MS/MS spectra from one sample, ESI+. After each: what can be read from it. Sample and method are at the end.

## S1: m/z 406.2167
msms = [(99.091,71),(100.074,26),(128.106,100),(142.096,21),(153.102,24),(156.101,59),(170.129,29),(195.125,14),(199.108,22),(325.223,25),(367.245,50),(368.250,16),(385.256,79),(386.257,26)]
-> By mass alone: 99.091 C5H11N2+. RT = 3.6 min

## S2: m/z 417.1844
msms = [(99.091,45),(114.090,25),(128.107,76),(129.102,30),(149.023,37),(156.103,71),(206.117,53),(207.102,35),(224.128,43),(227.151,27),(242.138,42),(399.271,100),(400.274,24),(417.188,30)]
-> Tentative composition C18H29N2O9+. A better scan would help confirm this. RT = 3.7 min.
Annotated peaks: 99.091 C5H11N2+; 114.090 C6H12NO+; 128.107 C7H14NO+; 129.102 C6H13N2O+; 149.023 C8H5O3+; 206.117 C12H16NO2+; 207.102 C12H15O3+; 224.128 C12H18NO3+; 227.151 C15H19N2+; 242.138 C12H20NO4+; 417.188 C18H29N2O9+ (precursor)

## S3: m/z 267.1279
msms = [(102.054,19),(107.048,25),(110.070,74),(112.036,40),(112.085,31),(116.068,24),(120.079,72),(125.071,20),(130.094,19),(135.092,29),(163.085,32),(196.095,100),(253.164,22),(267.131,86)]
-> By mass alone: 116.068 C5H10NO2+, 102.054 C4H8NO2+. RT = 3.7 min

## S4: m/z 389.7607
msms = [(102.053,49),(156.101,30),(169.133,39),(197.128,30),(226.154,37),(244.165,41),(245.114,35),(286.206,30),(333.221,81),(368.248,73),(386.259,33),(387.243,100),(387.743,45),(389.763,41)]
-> By mass alone: 102.053 C4H8NO2+. RT = 3.7 min

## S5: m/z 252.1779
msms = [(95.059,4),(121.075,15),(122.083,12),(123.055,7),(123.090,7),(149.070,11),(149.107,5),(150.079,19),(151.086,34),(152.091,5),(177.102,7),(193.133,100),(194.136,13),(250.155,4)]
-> No annotation. RT = 3.7 min

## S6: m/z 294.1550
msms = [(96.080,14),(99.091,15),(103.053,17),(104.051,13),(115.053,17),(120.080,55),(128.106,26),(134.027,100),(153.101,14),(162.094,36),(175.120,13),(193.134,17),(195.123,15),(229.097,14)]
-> By mass alone: 99.091 C5H11N2+. RT = 3.8 min

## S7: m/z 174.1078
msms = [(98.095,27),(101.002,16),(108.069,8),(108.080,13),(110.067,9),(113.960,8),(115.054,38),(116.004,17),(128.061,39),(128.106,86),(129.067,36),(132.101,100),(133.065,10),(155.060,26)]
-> Unassigned. RT = 3.8 min

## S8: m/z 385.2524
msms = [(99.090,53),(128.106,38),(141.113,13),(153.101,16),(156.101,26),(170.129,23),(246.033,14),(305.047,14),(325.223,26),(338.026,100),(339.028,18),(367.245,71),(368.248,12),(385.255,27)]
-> Ion C17H33N6O4+, likely [M+H]+ of C17H32N6O4; structure open. Class: Carboxylic acids and derivatives. RT = 3.9 min.
Annotated peaks: 99.090 C5H11N2+; 128.106 C7H14NO+; 141.113 C6H13N4+; 153.101 C8H13N2O+; 156.101 C8H14NO2+; 170.129 C8H16N3O+; 325.223 C16H29N4O3+ (loss of CH4N2O); 367.245 C17H31N6O3+ (loss of H2O); 385.255 C17H33N6O4+ (precursor)

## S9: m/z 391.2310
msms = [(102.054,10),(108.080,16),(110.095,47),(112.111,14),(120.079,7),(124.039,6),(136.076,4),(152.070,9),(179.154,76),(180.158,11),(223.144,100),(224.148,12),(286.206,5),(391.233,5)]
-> Candidate ion formulas, none certain: C20H31N4O4+ 0.09. By mass alone: 112.111 C7H14N+, 102.054 C4H8NO2+. RT = 3.9 min

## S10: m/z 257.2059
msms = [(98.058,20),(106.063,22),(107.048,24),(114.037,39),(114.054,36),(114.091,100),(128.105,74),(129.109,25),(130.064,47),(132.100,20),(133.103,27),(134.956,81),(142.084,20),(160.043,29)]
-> No annotation. RT = 4.0 min

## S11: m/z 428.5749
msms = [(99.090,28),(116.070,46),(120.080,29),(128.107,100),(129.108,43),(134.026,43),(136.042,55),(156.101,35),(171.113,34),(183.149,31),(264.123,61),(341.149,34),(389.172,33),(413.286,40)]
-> By mass alone: 116.070 C5H10NO2+, 99.090 C5H11N2+. RT = 4.0 min

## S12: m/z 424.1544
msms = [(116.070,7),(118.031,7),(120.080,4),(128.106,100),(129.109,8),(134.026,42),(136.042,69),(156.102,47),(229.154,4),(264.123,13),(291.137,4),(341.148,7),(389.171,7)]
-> Candidate ion formulas, none certain: C24H26NO4S+ 0.29. By mass alone: 116.070 C5H10NO2+. RT = 4.0 min

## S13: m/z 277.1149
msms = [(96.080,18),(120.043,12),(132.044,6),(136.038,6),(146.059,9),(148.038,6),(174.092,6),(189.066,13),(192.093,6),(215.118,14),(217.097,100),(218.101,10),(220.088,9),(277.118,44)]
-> Tentative composition C14H17N2O4+. RT = 4.1 min.
Annotated peaks: 96.080 C6H10N+; 120.043 C7H6NO+; 132.044 C8H6NO+; 136.038 C7H6NO2+; 146.059 C9H8NO+; 148.038 C8H6NO2+; 174.092 C11H12NO+; 189.066 C10H9N2O2+ (loss of C4H8O2); 215.118 C13H15N2O+ (loss of CH2O3); 217.097 C12H13N2O2+ (loss of C2H4O2); 277.118 C14H17N2O4+ (precursor)

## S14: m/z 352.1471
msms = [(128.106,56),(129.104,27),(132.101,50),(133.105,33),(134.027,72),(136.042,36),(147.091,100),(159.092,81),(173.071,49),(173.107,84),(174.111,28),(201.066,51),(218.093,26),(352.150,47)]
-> [M+H]+ of C16H21N3O6; best candidate, uncertain: Cc1cc2nc(C(N)=O)c(=O)n(CC(O)C(O)C(O)CO)c2cc1C. RT = 4.2 min.
Annotated peaks: 128.106 C7H14NO+; 132.101 C6H14NO2+; 147.091 C9H11N2+; 159.092 C10H11N2+; 173.071 C10H9N2O+; 173.107 C11H13N2+; 201.066 C11H9N2O2+; 352.150 C16H22N3O6+ (precursor)
Chance of each structure for C16H21N3O6 [M+H]+: Cc1cc2nc(C(N)=O)c(=O)n(CC(O)C(O)C(O)CO)c2cc1C: 58%; Cc1ccc2nc(C(N)=O)c(=O)n(CC(O)C(O)C(O)CO)c2c1C: 8%; not listed: 34%

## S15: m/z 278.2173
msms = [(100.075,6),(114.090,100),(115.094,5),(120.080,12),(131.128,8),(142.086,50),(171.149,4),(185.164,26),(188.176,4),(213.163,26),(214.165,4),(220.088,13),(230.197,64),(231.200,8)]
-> Candidate ion formulas, none certain: C11H28N5O3+ 0.09. By mass alone: 131.128 C5H15N4+. RT = 4.2 min

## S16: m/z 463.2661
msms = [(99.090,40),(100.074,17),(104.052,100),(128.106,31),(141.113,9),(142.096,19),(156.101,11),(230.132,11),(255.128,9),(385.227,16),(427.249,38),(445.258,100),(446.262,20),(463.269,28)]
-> Candidate ion formulas, none certain: C19H39N6O5S+ 0.11. Losses from the precursor: H2O to 445.258, 2 H2O to 427.249. By mass alone: 99.090 C5H11N2+. RT = 4.2 min

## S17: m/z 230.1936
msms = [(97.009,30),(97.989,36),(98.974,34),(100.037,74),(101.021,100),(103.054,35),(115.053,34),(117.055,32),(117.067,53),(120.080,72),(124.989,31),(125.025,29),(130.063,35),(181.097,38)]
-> Unknown. RT = 4.2 min

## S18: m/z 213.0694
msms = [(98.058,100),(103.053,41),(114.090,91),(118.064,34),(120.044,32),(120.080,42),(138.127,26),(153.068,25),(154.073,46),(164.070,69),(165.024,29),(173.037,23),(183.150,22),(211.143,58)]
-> Candidate ion formulas, none certain: C9H13N2O2S+ 0.17. RT = 4.2 min

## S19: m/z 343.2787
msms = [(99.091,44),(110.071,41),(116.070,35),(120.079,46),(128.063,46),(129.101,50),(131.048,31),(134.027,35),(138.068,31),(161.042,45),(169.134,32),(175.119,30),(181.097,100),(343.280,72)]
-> By mass alone: 169.134 C9H17N2O+, 116.070 C5H10NO2+, 99.091 C5H11N2+. RT = 4.3 min

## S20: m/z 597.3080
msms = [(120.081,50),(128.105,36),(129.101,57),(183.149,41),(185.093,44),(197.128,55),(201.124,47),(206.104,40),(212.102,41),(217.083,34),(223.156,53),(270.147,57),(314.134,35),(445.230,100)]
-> No annotation. RT = 4.3 min

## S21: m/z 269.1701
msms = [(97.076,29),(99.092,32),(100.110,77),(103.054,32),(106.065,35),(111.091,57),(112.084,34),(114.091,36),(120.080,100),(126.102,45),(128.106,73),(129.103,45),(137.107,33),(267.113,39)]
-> Candidate ion formulas, none certain: C11H21N6O2+ 0.09. By mass alone: 129.103 C6H13N2O+, 100.110 C6H14N+, 99.092 C5H11N2+. RT = 4.4 min

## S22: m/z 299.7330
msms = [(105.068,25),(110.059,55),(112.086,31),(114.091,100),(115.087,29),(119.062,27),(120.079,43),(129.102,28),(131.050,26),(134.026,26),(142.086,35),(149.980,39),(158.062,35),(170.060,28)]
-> Unassigned. RT = 4.4 min

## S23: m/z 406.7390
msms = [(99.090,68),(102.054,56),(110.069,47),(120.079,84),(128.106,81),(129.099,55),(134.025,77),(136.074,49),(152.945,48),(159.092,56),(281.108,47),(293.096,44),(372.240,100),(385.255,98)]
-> By mass alone: 102.054 C4H8NO2+, 99.090 C5H11N2+. RT = 4.4 min

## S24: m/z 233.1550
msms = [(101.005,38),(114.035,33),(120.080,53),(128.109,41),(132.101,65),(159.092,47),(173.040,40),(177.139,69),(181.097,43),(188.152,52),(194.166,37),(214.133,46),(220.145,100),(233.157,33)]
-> Not annotated. RT = 4.5 min

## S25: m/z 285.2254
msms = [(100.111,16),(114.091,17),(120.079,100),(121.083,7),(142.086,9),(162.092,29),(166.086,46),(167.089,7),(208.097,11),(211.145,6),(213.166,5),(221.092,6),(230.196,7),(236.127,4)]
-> Candidate ion formulas, none certain: C14H29N4O2+ 0.10. By mass alone: 100.111 C6H14N+. RT = 4.5 min

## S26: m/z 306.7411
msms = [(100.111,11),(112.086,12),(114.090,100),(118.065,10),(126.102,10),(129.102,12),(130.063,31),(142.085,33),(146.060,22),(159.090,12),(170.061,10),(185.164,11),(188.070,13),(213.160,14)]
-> By mass alone: 100.111 C6H14N+. RT = 4.6 min

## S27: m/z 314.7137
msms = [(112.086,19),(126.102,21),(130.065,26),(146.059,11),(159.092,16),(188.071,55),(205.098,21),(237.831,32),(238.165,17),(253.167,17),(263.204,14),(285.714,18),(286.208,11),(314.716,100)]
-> No confident match or formula. RT = 4.7 min

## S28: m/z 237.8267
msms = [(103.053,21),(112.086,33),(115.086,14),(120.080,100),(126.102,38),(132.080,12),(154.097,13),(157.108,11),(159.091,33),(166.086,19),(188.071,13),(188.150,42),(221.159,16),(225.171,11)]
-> No annotation. RT = 4.7 min

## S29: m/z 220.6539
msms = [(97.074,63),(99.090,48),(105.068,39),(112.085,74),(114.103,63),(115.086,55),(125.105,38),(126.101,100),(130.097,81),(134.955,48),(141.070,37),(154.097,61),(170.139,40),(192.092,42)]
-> Not annotated. RT = 4.7 min

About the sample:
Organism or sample type: Photorhabdus or Xenorhabdus
Acquired on: impact
Study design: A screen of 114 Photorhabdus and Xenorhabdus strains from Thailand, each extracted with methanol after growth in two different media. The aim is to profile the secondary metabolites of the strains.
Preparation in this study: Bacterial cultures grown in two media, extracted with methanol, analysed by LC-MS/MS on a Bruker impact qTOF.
Sample: extract: methanol; method: Bruker impact qTOF LC-MS/MS; material: bacterial culture extract
Project: PhotoXeno Thai screen
Repository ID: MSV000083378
